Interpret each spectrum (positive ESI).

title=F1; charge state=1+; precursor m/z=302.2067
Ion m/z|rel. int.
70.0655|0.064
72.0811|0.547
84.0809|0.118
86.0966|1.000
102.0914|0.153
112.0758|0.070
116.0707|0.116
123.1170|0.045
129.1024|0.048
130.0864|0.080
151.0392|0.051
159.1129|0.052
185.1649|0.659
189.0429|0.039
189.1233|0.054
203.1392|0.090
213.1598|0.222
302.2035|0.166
[M+H]+ of C14H27N3O4; a weak lead is Ile-Val-Ala, CCC(C)C(N)C(=O)NC(C(=O)NC(C)C(=O)O)C(C)C or something close to it. (p = 0.50). RT 45 s.
Ranked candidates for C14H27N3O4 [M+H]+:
  24% Ile-Val-Ala, CCC(C)C(N)C(=O)NC(C(=O)NC(C)C(=O)O)C(C)C
  4% Val-Ile-Ala, CCC(C)C(NC(=O)C(N)C(C)C)C(=O)NC(C)C(=O)O
  3% Leu-Val-Ala, CC(C)CC(N)C(=O)NC(C(=O)NC(C)C(=O)O)C(C)C
  69% none of these
Peak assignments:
  m/z 70.0655 C4H8N+
  m/z 72.0811 C4H10N+
  m/z 84.0809 C5H10N+
  m/z 86.0966 C5H12N+
  m/z 102.0914 C5H12NO+
  m/z 112.0758 C6H10NO+ loss of C8H18N2O3
  m/z 116.0707 C5H10NO2+ loss of C9H18N2O2
  m/z 123.1170 C9H15+ loss of C5H13N3O4
  m/z 129.1024 C6H13N2O+ loss of C8H15NO3
  m/z 130.0864 C6H12NO2+ loss of C8H16N2O2
  m/z 151.0392 C8H7O3+ loss of C6H21N3O
  m/z 159.1129 C7H15N2O2+ loss of C7H13NO2
  m/z 185.1649 C10H21N2O+ loss of C4H7NO3
  m/z 189.1233 C8H17N2O3+ loss of C6H11NO
  m/z 203.1392 C9H19N2O3+ loss of C5H9NO
  m/z 213.1598 C11H21N2O2+ loss of C3H7NO2

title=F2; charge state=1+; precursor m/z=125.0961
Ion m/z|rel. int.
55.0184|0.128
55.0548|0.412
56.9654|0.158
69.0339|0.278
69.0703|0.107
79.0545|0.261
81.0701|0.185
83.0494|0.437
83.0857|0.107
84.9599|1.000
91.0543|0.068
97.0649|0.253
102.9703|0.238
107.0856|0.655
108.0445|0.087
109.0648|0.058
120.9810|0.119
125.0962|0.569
Best ion formula, uncertain: C8H13O+. May be an in-source fragment. (p = 0.89). RT 45 s.
Peak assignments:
  m/z 55.0184 C3H3O+ loss of C5H10
  m/z 55.0548 C4H7+ loss of C4H6O
  m/z 69.0339 C4H5O+ loss of C4H8
  m/z 69.0703 C5H9+ loss of C3H4O
  m/z 79.0545 C6H7+ loss of C2H6O
  m/z 81.0701 C6H9+ loss of C2H4O
  m/z 83.0494 C5H7O+ loss of C3H6
  m/z 83.0857 C6H11+ loss of C2H2O
  m/z 91.0543 C7H7+ loss of CH6O
  m/z 97.0649 C6H9O+ loss of C2H4
  m/z 107.0856 C8H11+ loss of H2O
  m/z 109.0648 C7H9O+ loss of CH4
  m/z 125.0962 C8H13O+ (precursor)

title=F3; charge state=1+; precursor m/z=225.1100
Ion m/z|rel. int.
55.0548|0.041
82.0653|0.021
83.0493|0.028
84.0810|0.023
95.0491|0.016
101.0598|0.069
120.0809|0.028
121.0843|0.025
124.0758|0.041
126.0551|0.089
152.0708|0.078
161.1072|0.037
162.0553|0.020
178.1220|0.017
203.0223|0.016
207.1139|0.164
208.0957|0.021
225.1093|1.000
By mass alone: 161.1072 C10H13N2+, 120.0809 C8H10N+, 84.0810 C5H10N+, 82.0653 C5H8N+, 55.0548 C4H7+. Possible markers: 120.0809 (phenylalanine immonium). RT 47 s.

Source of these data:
Organism: Homo sapiens
Acquired on: Q Exactive
Study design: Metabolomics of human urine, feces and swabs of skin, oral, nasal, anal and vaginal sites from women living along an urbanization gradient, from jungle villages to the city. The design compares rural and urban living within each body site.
Method: C18 positive ESI, Q Exactive
Extract: ethanol-water (9:1)
Material: feces
Clinical group: healthy
Study: Amerindians UrbanizationGradient
MassIVE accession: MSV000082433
